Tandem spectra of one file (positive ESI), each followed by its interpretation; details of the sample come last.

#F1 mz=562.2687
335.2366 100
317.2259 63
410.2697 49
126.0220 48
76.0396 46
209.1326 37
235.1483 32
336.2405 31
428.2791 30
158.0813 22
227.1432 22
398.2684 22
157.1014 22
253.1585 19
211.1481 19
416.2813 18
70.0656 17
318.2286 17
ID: Fragments with one fitting formula: 157.1014 C12H13+, 76.0396 C2H6NO2+, 70.0656 C4H8N+. RT = 1.8 min

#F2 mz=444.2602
444.2593 100 C22H38NO8+ precursor
347.2220 34 C21H31O4+ (CH7NO4 lost)
265.1431 31 C15H21O4+ (C7H17NO4 lost)
247.1327 30
85.0285 18 C4H5O2+
60.0812 14
221.1173 12 C13H17O3+
219.1381 9 C14H19O2+
201.1275 9 C14H17O+
229.1228 9 C15H17O2+
144.1019 9
205.1223 9 C13H17O2+
177.0910 8 C11H13O2+
151.0754 8 C9H11O2+
74.0967 7
187.1117 7 C13H15O+
71.0494 7 C4H7O+
103.0390 6 C4H7O3+
ID: Tentative composition C22H38NO8+. A better scan would help confirm this. RT = 1.9 min

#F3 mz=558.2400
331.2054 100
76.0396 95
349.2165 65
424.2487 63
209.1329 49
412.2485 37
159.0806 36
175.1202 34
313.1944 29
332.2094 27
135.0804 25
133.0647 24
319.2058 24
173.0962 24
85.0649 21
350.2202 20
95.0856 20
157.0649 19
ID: Fragments with one fitting formula: 95.0856 C7H11+, 76.0396 C2H6NO2+. RT = 1.9 min

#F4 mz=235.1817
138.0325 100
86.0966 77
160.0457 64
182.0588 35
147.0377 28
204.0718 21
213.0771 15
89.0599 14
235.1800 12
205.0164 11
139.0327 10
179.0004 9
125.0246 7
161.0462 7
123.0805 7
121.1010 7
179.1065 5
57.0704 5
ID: Ion formula C14H23N2O+; adduct and structure open. A better scan would help confirm this. Much of the strong signal is not assigned to this ion. RT = 1.9 min

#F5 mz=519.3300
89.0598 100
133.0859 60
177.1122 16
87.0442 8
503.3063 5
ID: Fragments with one fitting formula: 89.0598 C4H9O2+, 87.0442 C4H7O2+. Formula candidates: C30H47O7+ (94% of fragment height); C28H48NaO7+ (94% of fragment height); C25H52KO8+ (94% of fragment height). RT = 2.0 min

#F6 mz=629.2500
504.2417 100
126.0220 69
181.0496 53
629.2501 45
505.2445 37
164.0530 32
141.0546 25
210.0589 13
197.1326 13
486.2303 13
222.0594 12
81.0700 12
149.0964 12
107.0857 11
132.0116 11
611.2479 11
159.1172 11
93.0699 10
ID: Fragments with one fitting formula: 159.1172 C12H15+, 149.0964 C10H13O+, 107.0857 C8H11+, 93.0699 C7H9+, 81.0700 C6H9+. RT = 2.1 min

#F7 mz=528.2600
412.2849 100
337.2525 95 C24H33O+ (C2H9NO7S lost)
319.2416 73 C24H31+
76.0396 68 C2H6NO2+
209.1326 52 C16H17+
126.0219 37 C2H8NO3S+
227.1434 32 C16H19O+
159.1170 32 C12H15+
413.2881 31
145.1012 29 C11H13+
199.1482 26 C15H19+
213.1638 26 C16H21+
338.2559 26
81.0700 25 C6H9+
133.1012 25 C10H13+
158.0812 24 C7H12NO3+
121.1012 23
107.0855 23 C8H11+
ID: Ion formula C26H42NO8S+; adduct and structure open. Likely class: Steroids and steroid derivatives. RT = 2.1 min

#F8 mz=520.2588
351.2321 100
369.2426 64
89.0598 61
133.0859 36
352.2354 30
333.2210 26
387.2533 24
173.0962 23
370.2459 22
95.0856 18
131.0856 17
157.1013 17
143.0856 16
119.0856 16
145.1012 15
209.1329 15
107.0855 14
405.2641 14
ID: Fragments with one fitting formula: 157.1013 C12H13+, 145.1012 C11H13+, 143.0856 C11H11+, 131.0856 C10H11+, 119.0856 C9H11+, 107.0855 C8H11+, 95.0856 C7H11+, 89.0598 C4H9O2+. RT = 2.1 min

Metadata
Organism: Homo sapiens
Instrument: Q Exactive
Study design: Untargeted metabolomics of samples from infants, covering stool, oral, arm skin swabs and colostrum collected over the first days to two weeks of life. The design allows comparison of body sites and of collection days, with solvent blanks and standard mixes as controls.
Sample metadata: extract: ethanol-water (9:1); material: feces; method: C18 reverse phase, positive ESI, Q Exactive
Repository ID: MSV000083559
